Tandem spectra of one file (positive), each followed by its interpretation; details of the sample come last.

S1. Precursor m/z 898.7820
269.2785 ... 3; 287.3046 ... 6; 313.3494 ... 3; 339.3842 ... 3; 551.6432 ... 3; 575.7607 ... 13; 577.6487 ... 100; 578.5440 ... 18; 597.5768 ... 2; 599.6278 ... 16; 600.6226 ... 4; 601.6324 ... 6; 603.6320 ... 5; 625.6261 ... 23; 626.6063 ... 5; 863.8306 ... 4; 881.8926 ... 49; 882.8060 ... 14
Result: Best ion formula, uncertain: C57H104NO6+. Retention 27.4 min.

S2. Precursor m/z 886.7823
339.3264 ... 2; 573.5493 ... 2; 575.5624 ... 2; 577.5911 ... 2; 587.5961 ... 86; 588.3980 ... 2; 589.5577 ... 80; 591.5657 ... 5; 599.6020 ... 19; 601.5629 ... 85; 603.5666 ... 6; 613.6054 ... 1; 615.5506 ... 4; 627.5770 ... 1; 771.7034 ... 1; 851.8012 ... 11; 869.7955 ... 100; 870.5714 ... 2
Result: Best ion formula, uncertain: C56H104NO6+. Retention 27.3 min.

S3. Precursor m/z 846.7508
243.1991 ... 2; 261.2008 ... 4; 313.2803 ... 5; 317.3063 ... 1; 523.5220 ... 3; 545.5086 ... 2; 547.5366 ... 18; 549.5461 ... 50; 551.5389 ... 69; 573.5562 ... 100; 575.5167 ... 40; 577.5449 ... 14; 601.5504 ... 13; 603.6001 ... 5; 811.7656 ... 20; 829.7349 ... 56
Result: Best ion formula, uncertain: C53H100NO6+. A better scan would help confirm this. Retention 27.2 min.

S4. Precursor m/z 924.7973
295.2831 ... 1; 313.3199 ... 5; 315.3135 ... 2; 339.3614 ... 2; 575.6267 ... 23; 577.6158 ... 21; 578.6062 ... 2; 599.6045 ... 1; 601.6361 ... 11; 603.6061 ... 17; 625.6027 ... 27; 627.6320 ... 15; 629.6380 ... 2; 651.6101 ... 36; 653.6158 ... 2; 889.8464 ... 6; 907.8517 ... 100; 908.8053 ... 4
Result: Best ion formula, uncertain: C59H106NO6+. Retention 27.4 min.

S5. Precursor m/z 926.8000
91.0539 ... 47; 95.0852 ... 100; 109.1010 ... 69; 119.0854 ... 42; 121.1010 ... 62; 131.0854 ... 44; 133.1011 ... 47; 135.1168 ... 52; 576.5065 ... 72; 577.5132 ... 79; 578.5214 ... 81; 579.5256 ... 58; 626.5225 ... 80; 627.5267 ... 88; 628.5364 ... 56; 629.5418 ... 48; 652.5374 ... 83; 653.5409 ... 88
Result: Small ions: 135.1168 C10H15+, 133.1011 C10H13+, 131.0854 C10H11+, 121.1010 C9H13+, 119.0854 C9H11+, 109.1010 C8H13+, 95.0852 C7H11+, 91.0539 C7H7+. Retention 27.4 min.

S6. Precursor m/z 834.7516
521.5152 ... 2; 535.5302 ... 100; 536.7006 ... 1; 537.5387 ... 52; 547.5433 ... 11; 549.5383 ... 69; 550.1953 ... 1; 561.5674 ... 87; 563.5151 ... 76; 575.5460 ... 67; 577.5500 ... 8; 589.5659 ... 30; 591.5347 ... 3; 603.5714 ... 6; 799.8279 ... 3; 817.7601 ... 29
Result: Best ion formula, uncertain: C52H100NO6+. Retention 27.3 min.

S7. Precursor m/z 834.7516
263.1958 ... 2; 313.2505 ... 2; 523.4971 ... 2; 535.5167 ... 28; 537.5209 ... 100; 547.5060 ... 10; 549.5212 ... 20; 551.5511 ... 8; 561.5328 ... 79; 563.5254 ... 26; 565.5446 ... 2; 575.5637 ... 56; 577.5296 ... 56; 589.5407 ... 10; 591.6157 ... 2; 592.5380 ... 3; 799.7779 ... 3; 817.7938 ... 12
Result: Best ion formula, uncertain: C52H100NO6+. Retention 27.4 min.

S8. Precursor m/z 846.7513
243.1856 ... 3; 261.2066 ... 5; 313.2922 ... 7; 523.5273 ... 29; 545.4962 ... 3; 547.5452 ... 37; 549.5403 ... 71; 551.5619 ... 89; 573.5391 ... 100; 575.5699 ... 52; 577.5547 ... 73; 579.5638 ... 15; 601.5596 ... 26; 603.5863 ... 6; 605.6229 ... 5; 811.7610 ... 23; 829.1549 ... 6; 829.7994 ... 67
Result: Best ion formula, uncertain: C53H100NO6+. Retention 27.4 min.

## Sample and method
Instrument: LTQ Velos ETD
Study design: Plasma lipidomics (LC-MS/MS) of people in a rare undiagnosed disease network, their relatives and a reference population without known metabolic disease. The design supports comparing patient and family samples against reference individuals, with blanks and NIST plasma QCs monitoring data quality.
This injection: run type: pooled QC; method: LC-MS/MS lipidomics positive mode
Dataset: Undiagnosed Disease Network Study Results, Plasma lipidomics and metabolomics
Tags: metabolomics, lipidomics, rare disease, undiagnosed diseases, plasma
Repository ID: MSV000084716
